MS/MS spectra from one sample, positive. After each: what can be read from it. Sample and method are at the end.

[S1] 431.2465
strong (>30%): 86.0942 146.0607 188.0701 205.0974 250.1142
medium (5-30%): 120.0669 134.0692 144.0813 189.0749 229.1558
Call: Fragments with one fitting formula: 144.0813 C10H10N+. No confident formula. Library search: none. Observed at 133 s.

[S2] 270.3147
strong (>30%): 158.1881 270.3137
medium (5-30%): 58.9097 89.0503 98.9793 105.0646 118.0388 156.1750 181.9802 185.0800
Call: Best ion formula, uncertain: C18H40N+. Observed at 394 s.

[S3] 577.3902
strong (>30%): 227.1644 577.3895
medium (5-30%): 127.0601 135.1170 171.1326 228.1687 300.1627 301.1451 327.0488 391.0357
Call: Fragments with one fitting formula: 135.1170 C10H15+. No confident formula. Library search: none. Observed at 408 s.

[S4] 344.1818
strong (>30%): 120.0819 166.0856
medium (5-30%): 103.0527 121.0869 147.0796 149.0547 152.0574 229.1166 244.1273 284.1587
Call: Precursor loses C2H4O2 to 284.1587. No confident formula. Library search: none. Observed at 50 s.

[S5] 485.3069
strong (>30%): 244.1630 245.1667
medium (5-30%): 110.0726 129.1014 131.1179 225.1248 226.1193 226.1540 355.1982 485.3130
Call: No confident formula. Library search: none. Observed at 36 s.

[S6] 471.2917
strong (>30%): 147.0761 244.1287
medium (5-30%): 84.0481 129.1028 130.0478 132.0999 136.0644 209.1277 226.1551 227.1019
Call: C21H39N6O6+; most likely C21H38N6O6 as [M+H]+. No structure assigned. This scan alone may not settle the call. Confidence 0.89. Observed at 33 s.
Possible structures for C21H38N6O6 [M+H]+ (probability): 0.14 CC(C)C(NC(=O)C(N)CCCCN)C(=O)N1CCCC1C(=O)NC(CCC(N)=O)C(=O)O (in silico); 0.86 something else

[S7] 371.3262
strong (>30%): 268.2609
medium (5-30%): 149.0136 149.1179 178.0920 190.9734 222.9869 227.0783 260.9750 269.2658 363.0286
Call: Composition C21H43N2O3+; not identified further. This scan alone may not settle the call. Some main peaks are unassigned, so the spectrum may be mixed. Observed at 366 s.

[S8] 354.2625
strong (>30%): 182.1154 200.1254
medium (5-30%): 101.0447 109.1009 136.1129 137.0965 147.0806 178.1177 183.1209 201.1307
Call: Peaks explained: 147.0806 C10H11O+, 137.0965 C9H13O+, 136.1129 C9H14N+, 109.1009 C8H13+. Best ion formula, uncertain: C20H36NO4+. Some main peaks are unassigned, so the spectrum may be mixed. Observed at 417 s.

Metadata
Organism: Pseudomonas aeruginosa
Acquired on: maXis
Preparation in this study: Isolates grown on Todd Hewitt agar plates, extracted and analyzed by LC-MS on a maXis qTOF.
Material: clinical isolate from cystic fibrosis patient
Medium: Todd Hewitt agar
Title: CF Strains Todd Hewitt Agar
